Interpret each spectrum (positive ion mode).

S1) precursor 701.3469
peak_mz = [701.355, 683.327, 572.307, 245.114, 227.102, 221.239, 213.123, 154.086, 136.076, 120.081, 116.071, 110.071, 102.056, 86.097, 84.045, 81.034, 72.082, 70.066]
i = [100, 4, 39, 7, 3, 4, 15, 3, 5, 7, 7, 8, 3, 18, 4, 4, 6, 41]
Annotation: Likely formula C32H50N6O10 ([M+Na]+, ion C32H50N6NaO10+). Another ion of the same compound would help confirm this. (p = 0.81). Observed at 8.7 min.
Annotated peaks: m/z 701.355 C32H50N6NaO10+ precursor; m/z 572.307 C27H43N5NaO7+; m/z 245.114 C10H17N2O5+; m/z 227.102 C9H12N6Na+; m/z 213.123 C8H15N5O2+•; m/z 154.086 C8H12NO2+; m/z 136.076 C8H10NO+; m/z 120.081 C8H10N+; m/z 116.071 C5H10NO2+; m/z 110.071 C5H8N3+; m/z 102.056 C4H8NO2+; m/z 86.097 C5H12N+; m/z 84.045 C4H6NO+; m/z 81.034 C5H5O+; m/z 72.082 C4H10N+; m/z 70.066 C4H8N+

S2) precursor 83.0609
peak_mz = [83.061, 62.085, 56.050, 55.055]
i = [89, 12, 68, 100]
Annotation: Best ion formula, uncertain: C4H7N2+. Observed at 8.7 min.

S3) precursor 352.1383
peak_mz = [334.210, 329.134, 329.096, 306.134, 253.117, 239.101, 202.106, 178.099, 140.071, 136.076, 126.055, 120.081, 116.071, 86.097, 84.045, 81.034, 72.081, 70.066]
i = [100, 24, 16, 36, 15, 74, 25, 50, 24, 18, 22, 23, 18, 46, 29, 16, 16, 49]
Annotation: Best ion formula, uncertain: C17H22NO7+. Another ion of the same compound would help confirm this. (p = 0.74). Observed at 8.7 min.
Annotated peaks: m/z 306.134 C16H20NO5+; m/z 178.099 C11H14O2+•; m/z 140.071 C7H10NO2+; m/z 136.076 C8H10NO+; m/z 126.055 C6H8NO2+; m/z 120.081 C8H10N+; m/z 116.071 C5H10NO2+; m/z 86.097 C5H12N+; m/z 84.045 C4H6NO+; m/z 81.034 C5H5O+; m/z 72.081 C4H10N+; m/z 70.066 C4H8N+

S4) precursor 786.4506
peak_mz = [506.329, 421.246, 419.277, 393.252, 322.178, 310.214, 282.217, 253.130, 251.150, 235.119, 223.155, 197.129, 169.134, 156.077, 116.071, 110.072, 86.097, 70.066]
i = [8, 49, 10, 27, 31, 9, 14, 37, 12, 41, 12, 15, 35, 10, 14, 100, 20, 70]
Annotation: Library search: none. No confident formula. By mass alone: 169.134 C9H17N2O+, 156.077 C6H10N3O2+, 116.071 C5H10NO2+, 110.072 C5H8N3+, 86.097 C5H12N+, 70.066 C4H8N+. Observed at 8.7 min.

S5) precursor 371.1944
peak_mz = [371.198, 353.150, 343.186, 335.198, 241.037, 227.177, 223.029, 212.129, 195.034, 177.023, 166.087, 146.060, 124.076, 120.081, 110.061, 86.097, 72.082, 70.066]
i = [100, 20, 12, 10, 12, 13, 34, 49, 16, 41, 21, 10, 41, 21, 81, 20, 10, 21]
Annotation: Best ion formula, uncertain: C21H27N2O4+. (p = 0.72). Observed at 8.7 min.
Annotated peaks: m/z 371.198 C21H27N2O4+ precursor; m/z 212.129 C11H18NO3+; m/z 166.087 C9H12NO2+; m/z 146.060 C9H8NO+; m/z 124.076 C7H10NO+; m/z 120.081 C8H10N+; m/z 110.061 C6H8NO+; m/z 86.097 C5H12N+; m/z 72.082 C4H10N+; m/z 70.066 C4H8N+

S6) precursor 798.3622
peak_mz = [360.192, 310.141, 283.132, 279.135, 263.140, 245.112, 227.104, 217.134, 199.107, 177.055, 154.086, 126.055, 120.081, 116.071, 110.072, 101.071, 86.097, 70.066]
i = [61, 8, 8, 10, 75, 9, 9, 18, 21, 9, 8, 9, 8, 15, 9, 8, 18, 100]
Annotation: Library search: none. No confident formula. By mass alone: 126.055 C6H8NO2+, 120.081 C8H10N+, 116.071 C5H10NO2+, 110.072 C5H8N3+, 101.071 C4H9N2O+, 86.097 C5H12N+, 70.066 C4H8N+. Observed at 8.7 min.

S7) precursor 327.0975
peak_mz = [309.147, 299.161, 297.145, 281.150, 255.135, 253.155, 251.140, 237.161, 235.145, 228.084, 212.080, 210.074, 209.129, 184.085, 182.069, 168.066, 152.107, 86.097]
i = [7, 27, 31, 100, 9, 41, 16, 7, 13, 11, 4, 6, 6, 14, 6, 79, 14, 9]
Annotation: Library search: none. No confident formula. By mass alone: 168.066 C8H10NO3+, 152.107 C9H14NO+, 86.097 C5H12N+. Observed at 8.7 min.

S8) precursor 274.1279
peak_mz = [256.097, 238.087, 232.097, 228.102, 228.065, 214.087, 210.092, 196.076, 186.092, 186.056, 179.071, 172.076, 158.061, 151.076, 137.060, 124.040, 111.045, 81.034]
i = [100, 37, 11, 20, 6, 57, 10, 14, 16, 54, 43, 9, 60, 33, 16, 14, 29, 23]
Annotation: The ion is C12H20NO6+. A better scan would help confirm this. (p = 0.92). Observed at 8.7 min.
Annotated peaks: m/z 186.056 C11H8NO2+; m/z 179.071 C10H11O3+; m/z 172.076 C11H10NO+; m/z 158.061 C10H8NO+; m/z 151.076 C9H11O2+; m/z 137.060 C8H9O2+; m/z 124.040 C6H6NO2+; m/z 111.045 C6H7O2+; m/z 81.034 C5H5O+

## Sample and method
Source given for the study: cereal vinegar sediment (food)
MS platform: Q Exactive HF-X
Preparation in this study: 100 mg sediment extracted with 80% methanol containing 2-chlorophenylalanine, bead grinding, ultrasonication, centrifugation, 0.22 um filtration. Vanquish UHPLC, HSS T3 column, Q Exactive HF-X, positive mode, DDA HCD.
Run details: material: cereal vinegar sediment; method: positive mode, HSS T3, Q Exactive HF-X; extract: 80% methanol
Study: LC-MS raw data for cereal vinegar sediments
